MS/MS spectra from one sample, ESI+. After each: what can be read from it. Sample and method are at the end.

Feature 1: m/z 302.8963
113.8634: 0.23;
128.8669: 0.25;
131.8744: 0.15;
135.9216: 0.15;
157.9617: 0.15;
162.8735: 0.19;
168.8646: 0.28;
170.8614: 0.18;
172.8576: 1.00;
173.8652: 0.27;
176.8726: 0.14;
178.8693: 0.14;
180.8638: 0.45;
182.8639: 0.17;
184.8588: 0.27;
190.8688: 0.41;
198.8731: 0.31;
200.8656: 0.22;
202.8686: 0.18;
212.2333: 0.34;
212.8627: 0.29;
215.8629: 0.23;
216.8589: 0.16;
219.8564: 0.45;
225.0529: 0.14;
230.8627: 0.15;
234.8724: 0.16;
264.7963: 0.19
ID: Likely inorganic or metal-containing ion. Estimated probability 0.65. tR 14.3 min.

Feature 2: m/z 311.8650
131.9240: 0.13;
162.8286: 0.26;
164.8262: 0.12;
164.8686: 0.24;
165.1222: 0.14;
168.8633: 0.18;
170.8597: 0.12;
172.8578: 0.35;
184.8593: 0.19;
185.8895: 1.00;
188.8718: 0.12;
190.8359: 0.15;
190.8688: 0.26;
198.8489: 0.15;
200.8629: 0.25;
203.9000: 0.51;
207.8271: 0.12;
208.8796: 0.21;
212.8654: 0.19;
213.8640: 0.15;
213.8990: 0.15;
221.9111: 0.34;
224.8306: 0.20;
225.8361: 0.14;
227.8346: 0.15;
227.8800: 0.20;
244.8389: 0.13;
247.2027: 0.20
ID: Likely inorganic or metal-containing ion. Estimated probability 0.65. tR 14.4 min.

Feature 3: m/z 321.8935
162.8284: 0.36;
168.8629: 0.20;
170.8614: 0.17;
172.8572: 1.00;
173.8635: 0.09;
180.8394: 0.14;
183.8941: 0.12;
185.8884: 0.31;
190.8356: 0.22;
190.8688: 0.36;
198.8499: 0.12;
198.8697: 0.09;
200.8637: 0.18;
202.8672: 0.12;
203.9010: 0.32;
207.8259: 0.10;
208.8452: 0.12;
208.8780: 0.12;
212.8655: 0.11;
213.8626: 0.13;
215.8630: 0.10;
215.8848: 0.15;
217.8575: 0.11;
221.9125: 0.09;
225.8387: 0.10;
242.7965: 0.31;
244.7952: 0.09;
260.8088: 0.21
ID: Likely inorganic or metal-containing ion. Estimated probability 0.80. tR 14.4 min.

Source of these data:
Organism or sample type: Aspergillus terreus
Instrument: impact II
Study design: Aspergillus terreus NIH2624 was cultured in different media (AF6, YPD, EG:JM) to profile its metabolites. The design compares metabolite profiles across growth media.
Strain: NIH2624
Method: impact II
Medium: AF6
Title: Aspergillus terreus NIH2624 in different media
MassIVE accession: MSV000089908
